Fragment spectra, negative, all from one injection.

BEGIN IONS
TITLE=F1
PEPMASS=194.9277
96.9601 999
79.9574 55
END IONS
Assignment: Reads as inorganic or metal-containing ion. A better scan would help confirm this. Eluted at 10.0 min. Energy setting: 57.

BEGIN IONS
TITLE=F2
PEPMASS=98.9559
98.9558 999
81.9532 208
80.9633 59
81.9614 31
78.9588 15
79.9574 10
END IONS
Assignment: Reads as inorganic or metal-containing ion. Eluted at 10.0 min. Energy setting: 57.

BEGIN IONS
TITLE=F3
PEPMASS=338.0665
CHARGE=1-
338.0663 999 C10H16N3O8S- (precursor)
128.0353 895 C5H6NO3-
272.0880 781 C10H14N3O6- (loss of H2O2S)
143.0454 544 C5H7N2O3-
101.0718 369 C4H9N2O-
145.0614 355 C5H9N2O3-
74.0247 322 C2H4NO2-
199.0730 293 C8H11N2O4-
256.0952 254
320.0567 242 C10H14N3O7S- (loss of H2O)
274.1050 231 C10H16N3O6- (loss of O2S)
181.0624 204 C8H9N2O3-
127.0508 201 C5H7N2O2-
99.0561 188 C4H7N2O-
212.1043 155 C9H14N3O3-
263.0343 145 C8H11N2O6S- (loss of C2H5NO2)
254.0782 135 C10H12N3O5- (loss of H4O3S)
212.8747 125
222.0929 122
88.0404 119 C3H6NO2-
236.1111 114
267.0544 113 C9H15O7S- (loss of CHN3O)
89.8594 107
107.9106 106
78.9591 103
END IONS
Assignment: Likely NC(CCC(=O)NC(CS(=O)O)C(=O)NCC(=O)O)C(=O)O or a close isomer (C10H17N3O8S, [M-H]-). Likely class: Carboxylic acids and derivatives. Eluted at 9.9 min. Energy setting: 57.
Structure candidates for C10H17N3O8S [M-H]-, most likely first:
  NC(CCC(=O)NC(CS(=O)O)C(=O)NCC(=O)O)C(=O)O, p=73%
  something else, p=27%

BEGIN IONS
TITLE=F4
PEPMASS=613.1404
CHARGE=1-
78.9591 999 O3P- metaphosphate
322.0445 869 C9H13N3O8P- from *OP(=O)(O)OCC1OC(n2ccc(N)nc2=O)C(O)C1O
96.9695 242 H2O4P- dihydrogen phosphate
END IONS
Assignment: [M-H]- of C20H31N4O16P, probably CMP-N-acetyl-beta-neuraminate, CC(=O)NC1C(O)CC(OP(=O)(O)OCC2OC(n3ccc(N)nc3=O)C(O)C2O)(C(=O)O)OC1C(O)C(O)CO. Likely class: Pyrimidine nucleotides. Eluted at 9.9 min. Energy setting: 57.
Structure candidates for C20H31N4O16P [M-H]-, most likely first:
  CMP-N-acetyl-beta-neuraminate, CC(=O)NC1C(O)CC(OP(=O)(O)OCC2OC(n3ccc(N)nc3=O)C(O)C2O)(C(=O)O)OC1C(O)C(O)CO, p=76%
  something else, p=24%

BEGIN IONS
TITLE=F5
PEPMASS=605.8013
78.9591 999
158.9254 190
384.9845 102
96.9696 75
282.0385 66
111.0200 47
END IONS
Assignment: Reads as inorganic or metal-containing ion. The spectrum may be mixed. Eluted at 9.9 min. Energy setting: 57.

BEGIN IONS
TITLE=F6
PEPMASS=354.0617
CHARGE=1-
354.0620 999 C10H16N3O9S- (precursor)
80.9652 543 HO3S-
143.0465 196 C5H7N2O3-
225.0184 133 C5H9N2O6S-
128.0348 95 C5H6NO3-
151.9306 89
68.9794 81
END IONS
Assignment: [M-H]- of C10H17N3O9S; a weak lead is Glutathionesulfonic acid, NC(CCC(=O)NC(CS(=O)(=O)O)C(=O)NCC(=O)O)C(=O)O or something close to it. Likely class: Carboxylic acids and derivatives. Eluted at 9.9 min. Energy setting: 57.
Structure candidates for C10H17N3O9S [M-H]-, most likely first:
  Glutathionesulfonic acid, NC(CCC(=O)NC(CS(=O)(=O)O)C(=O)NCC(=O)O)C(=O)O, p=64%
  NC(CCC(=O)NC(COOOS)C(=O)NCC(=O)O)C(=O)O, p=4%
  something else, p=32%

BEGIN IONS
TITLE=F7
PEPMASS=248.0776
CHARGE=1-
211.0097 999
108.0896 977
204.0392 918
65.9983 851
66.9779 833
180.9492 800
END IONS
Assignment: Tentative composition C9H14NO7-. Some main peaks are unassigned, so the spectrum may be mixed. Eluted at 9.9 min. Energy setting: 57.

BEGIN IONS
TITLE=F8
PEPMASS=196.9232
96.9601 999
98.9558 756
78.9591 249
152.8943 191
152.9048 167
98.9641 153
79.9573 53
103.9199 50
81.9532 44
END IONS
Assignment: Reads as inorganic or metal-containing ion. The spectrum may be mixed. Eluted at 10.0 min. Energy setting: 57.

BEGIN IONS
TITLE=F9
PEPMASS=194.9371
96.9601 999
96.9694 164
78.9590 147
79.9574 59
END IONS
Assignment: Reads as inorganic or metal-containing ion. The spectrum may be mixed. Eluted at 10.0 min. Energy setting: 57.

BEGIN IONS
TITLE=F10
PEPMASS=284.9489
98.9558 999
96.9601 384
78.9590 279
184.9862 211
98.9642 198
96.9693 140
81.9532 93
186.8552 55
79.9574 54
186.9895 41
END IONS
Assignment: Reads as inorganic or metal-containing ion. Eluted at 10.0 min. Energy setting: 57.

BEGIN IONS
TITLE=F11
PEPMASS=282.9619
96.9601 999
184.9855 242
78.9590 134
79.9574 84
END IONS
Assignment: Reads as inorganic or metal-containing ion. The spectrum may be mixed. Eluted at 10.0 min. Energy setting: 57.

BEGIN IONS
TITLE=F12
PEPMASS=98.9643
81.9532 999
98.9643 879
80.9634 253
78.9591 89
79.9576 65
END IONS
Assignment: Reads as inorganic or metal-containing ion. The spectrum may be mixed. Eluted at 10.0 min. Energy setting: 57.

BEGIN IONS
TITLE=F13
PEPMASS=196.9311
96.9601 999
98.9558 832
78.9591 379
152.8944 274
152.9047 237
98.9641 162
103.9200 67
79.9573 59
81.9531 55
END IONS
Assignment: Reads as inorganic or metal-containing ion. The spectrum may be mixed. Eluted at 10.0 min. Energy setting: 57.

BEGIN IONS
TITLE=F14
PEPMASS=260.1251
145.0980 999 C6H13N2O2-
78.9591 736
242.1146 726 C10H16N3O4- (loss of H2O)
260.1270 360 C10H18N3O5- (precursor)
96.9698 341
156.1139 229 C7H14N3O-
225.0871 158 C10H13N2O4- (loss of H2O + NH3)
144.1139 154 C6H14N3O-
113.0355 117 C4H5N2O2-
180.8551 91
109.9926 90
END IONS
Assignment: Likely Alpha-Aspartyl-lysine, NCCCCC(NC(=O)C(N)CC(=O)O)C(=O)O or a close isomer (C10H19N3O5, [M-H]-). Likely class: Carboxylic acids and derivatives. Eluted at 9.9 min. Energy setting: 57.
Structure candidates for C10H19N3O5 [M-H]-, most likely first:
  Alpha-Aspartyl-lysine, NCCCCC(NC(=O)C(N)CC(=O)O)C(=O)O, p=81%
  something else, p=19%

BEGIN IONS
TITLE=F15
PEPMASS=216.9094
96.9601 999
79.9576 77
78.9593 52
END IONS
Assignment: Reads as inorganic or metal-containing ion. A better scan would help confirm this. Eluted at 10.0 min. Energy setting: 57.

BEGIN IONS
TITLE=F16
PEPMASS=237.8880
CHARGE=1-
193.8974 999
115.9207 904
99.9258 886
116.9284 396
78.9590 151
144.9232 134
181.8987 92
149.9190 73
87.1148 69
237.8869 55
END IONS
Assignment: Reads as inorganic or metal-containing ion. Eluted at 10.0 min. Energy setting: 57.

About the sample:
Organism: Homo sapiens
Mass spectrometer: Thermo Q Exactive HF hybrid Orbitrap
Material: A549 cells
Strain: A549
Treatment: mock infection (DMEM only)
Time: 4 days
Sample metadata: genotype: Human
Data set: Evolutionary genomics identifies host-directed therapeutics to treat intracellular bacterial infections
